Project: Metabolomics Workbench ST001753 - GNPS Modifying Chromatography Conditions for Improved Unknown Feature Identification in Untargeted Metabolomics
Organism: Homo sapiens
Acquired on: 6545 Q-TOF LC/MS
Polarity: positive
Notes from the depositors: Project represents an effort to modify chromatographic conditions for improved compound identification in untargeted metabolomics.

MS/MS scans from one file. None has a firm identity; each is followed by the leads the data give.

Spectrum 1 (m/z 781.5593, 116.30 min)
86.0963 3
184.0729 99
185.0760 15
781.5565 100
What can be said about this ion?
Probably PC 36:5, C44H78NO8P, as [M+H]+. What was isolated is the M+1 isotope of that ion. Estimated probability 0.86.

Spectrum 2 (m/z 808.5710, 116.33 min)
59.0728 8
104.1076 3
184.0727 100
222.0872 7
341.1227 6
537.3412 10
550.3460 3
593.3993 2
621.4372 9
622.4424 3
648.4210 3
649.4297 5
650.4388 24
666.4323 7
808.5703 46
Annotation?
Best ion formula, uncertain: C42H83NO11P+. Estimated probability 0.59.
Candidates for C42H82NO11P [M+H]+, with the chance of each: CCCCCCCCCCCCCCCC(=O)OCC(COP(=O)([O-])OCC[N+](C)(C)C)OC(=O)CCCCCCCC1OOC(CCCCCCCC)O1 0.33 | CCCCCCCCCCCCCCCC(=O)OCC(COP(=O)(O)OCCN(C)CC)OC(=O)CCCCCCCC1OOC(CCCCCCCC)O1 0.03 | something else 0.64
Annotated peaks: 184.0727 = C5H15NO4P+ | 341.1227 = C16H21O8+ | 650.4388 = C33H65NO9P+ | 666.4323 = C33H65NO10P+ | 808.5703 = precursor

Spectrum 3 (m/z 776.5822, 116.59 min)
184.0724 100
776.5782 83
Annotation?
Probably PC 34:1;O, C42H82NO9P, as [M+H]+. Estimated probability 0.74.
Annotated peaks: 184.0724 = C5H15NO4P+ | 776.5782 = precursor

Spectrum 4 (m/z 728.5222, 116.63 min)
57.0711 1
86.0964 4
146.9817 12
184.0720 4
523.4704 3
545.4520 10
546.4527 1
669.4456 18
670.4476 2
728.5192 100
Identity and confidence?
C38H76NNaO8P+; most likely C38H76NO8P as [M+Na]+. No structure assigned. Likely class: Glycerophospholipids. Estimated probability 0.74.
Annotated peaks: 86.0964 = C5H12N+ | 146.9817 = C2H5NaO4P+ | 545.4520 = C33H62NaO4+ | 669.4456 = C35H67NaO8P+ loss of C3H9N | 728.5192 = precursor

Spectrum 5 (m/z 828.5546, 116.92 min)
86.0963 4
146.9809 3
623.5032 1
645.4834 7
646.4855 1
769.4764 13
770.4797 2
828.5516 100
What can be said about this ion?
C46H80NNaO8P+; most likely C46H80NO8P as [M+Na]+. No structure assigned. Likely class: Glycerophospholipids. Estimated probability 0.88.
Annotated peaks: 86.0963 = C5H12N+ | 146.9809 = C2H5NaO4P+ | 623.5032 = C41H67O4+ | 769.4764 = C43H71NaO8P+ loss of C3H9N | 828.5516 = precursor

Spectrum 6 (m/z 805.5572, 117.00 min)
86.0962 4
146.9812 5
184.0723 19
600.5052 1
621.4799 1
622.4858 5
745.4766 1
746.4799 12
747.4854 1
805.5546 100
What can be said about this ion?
Best ion formula, uncertain: C44H80NNaO8P+. Likely class: Glycerophospholipids. What was isolated is the M+1 isotope of that ion. Estimated probability 0.85.

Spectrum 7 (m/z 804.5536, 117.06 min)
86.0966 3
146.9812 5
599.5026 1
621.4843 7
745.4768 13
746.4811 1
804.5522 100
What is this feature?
C44H80NNaO8P+; most likely C44H80NO8P as [M+Na]+. No structure assigned. Likely class: Glycerophospholipids. Estimated probability 0.72.
Annotated peaks: 86.0966 = C5H12N+ | 146.9812 = C2H5NaO4P+ | 745.4768 = C41H71NaO8P+ loss of C3H9N | 804.5522 = precursor

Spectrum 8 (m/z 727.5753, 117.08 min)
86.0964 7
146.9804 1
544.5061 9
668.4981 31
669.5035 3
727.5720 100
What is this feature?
C39H81N2NaO6P+; most likely C39H81N2O6P as [M+Na]+. No structure assigned. Estimated probability 0.87.
Annotated peaks: 86.0964 = C5H12N+ | 668.4981 = C36H72NNaO6P+ loss of C3H9N | 727.5720 = precursor

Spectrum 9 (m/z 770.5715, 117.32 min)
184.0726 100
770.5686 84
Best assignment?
C43H81NO8P+; most likely C43H80NO8P as [M+H]+. No structure assigned. Likely class: Glycerophospholipids. Estimated probability 0.88.
Annotated peaks: 184.0726 = C5H15NO4P+ | 770.5686 = precursor

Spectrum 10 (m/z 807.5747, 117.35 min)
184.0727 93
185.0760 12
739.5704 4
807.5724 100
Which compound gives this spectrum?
Probably PC 38:6, C46H80NO8P, as [M+H]+. What was isolated is the M+1 isotope of that ion. Estimated probability 0.86.

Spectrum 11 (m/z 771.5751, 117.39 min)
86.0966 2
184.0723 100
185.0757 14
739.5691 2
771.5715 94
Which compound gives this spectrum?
Best ion formula, uncertain: C43H81NO8P+.

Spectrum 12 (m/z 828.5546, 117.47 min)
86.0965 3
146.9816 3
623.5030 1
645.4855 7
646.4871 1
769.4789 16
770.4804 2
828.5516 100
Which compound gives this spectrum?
C46H80NNaO8P+; most likely C46H80NO8P as [M+Na]+. No structure assigned. Likely class: Glycerophospholipids. Estimated probability 0.88.
Annotated peaks: 86.0965 = C5H12N+ | 146.9816 = C2H5NaO4P+ | 623.5030 = C41H67O4+ | 769.4789 = C43H71NaO8P+ loss of C3H9N | 828.5516 = precursor

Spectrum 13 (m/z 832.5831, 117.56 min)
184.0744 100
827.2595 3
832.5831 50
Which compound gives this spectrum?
C48H83NO8P+; most likely C48H82NO8P as [M+H]+. No structure assigned. Likely class: Glycerophospholipids. Estimated probability 0.82.
Annotated peaks: 184.0744 = C12H10NO+ | 832.5831 = precursor

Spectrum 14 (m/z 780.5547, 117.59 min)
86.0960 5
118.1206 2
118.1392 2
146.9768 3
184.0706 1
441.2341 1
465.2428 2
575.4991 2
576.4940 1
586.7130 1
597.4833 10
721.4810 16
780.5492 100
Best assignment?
The ion is C42H80NNaO8P+.

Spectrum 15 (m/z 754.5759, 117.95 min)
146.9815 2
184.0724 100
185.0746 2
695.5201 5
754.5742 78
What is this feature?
Best ion formula, uncertain: C43H81NO7P+.
Annotated peaks: 184.0724 = C5H15NO4P+ | 754.5742 = precursor

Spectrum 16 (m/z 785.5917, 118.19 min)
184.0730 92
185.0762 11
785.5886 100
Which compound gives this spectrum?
Probably PC 36:3, C44H82NO8P, as [M+H]+. What was isolated is the M+1 isotope of that ion. Estimated probability 0.79.
